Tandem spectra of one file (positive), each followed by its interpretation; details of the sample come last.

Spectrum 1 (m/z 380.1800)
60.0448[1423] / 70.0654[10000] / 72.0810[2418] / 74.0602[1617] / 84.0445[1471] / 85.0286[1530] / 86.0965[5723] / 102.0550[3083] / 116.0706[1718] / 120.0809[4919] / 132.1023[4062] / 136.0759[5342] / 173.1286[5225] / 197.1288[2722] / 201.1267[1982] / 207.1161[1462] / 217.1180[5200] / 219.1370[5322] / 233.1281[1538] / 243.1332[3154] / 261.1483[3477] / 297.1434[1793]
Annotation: [M+H]+ of C18H25N3O6; a weak lead is Tyr-Thr-Pro, CC(O)C(NC(=O)C(N)Cc1ccc(O)cc1)C(=O)N1CCCC1C(=O)O or something close to it. Likely class: Carboxylic acids and derivatives. This scan alone may not settle the call. Confidence 0.51. Elutes at 59 s.
Peaks: 297.1434 C14H21N2O5+; 261.1483 C16H21O3+; 243.1332 C11H19N2O4+; 233.1281 C13H17N2O2+; 219.1370 C14H19O2+; 217.1180 C9H17N2O4+; 207.1161 C16H15+; 201.1267 C14H17O+; 197.1288 C10H17N2O2+; 173.1286 C8H17N2O2+; 136.0759 C8H10NO+; 132.1023 C6H14NO2+; 120.0809 C8H10N+; 116.0706 C5H10NO2+; 102.0550 C4H8NO2+; 86.0965 C5H12N+; 85.0286 C4H5O2+; 84.0445 C4H6NO+; 74.0602 C3H8NO+; 72.0810 C4H10N+; 70.0654 C4H8N+; 60.0448 C2H6NO+

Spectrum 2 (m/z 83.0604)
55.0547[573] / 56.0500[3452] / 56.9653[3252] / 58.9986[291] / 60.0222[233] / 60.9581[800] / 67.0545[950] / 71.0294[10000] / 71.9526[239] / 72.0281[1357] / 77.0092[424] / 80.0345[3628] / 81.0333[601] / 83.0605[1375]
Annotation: Ion formula probably C4H7N2+. This scan alone may not settle the call. Some main peaks are unassigned, so the spectrum may be mixed. Elutes at 59 s.

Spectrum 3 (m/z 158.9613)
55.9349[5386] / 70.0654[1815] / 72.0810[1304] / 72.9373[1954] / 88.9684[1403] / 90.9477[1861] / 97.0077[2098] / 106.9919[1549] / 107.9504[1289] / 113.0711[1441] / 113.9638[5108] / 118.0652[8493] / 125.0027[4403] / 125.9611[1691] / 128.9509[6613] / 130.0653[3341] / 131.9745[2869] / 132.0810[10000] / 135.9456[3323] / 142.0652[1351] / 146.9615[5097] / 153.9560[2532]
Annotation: Likely iron adduct ion: FeC3H5NO3+. Confidence 0.97. Elutes at 59 s.

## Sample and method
Species: Mus musculus
Instrument: Q Exactive
Medium: high-fat diet
Genotype: Ldlr knockout
Treatment: intermittent hypoxia and hypercapnia
Time: age 10.5 weeks
Method: RPLC positive mode Q Exactive
Material: feces
Health: obstructive sleep apnea model
Study: OSA mice LDLR-KO feces (6 weeks; positive mode)
MassIVE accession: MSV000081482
